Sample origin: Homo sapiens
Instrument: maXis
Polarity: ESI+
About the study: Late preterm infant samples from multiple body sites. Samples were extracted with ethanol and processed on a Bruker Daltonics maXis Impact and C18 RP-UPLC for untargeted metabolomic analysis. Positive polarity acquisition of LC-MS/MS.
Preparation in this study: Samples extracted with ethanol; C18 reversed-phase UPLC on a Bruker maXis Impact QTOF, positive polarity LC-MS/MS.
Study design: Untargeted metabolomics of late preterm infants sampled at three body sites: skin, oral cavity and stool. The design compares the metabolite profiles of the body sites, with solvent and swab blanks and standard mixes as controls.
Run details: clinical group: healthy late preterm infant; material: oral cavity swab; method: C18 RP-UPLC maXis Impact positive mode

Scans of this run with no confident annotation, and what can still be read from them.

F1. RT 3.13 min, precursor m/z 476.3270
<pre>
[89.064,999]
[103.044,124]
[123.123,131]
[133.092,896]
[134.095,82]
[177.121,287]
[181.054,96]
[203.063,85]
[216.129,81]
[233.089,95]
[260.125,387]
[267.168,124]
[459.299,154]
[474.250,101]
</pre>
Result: Precursor loses NH3 to 459.299.

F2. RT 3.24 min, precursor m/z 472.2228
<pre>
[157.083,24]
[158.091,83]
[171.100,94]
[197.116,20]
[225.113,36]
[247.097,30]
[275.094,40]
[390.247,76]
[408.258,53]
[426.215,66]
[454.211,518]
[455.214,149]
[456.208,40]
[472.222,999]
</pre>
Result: Precursor loses H2O to 454.211, CH2O2 to 426.215.

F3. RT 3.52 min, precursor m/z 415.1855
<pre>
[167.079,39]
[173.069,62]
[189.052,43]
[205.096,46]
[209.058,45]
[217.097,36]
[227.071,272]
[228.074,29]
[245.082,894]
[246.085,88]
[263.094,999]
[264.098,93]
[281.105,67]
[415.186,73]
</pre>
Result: Candidate ion formulas, none certain: C22H27N2O6+ (97% of fragment height).
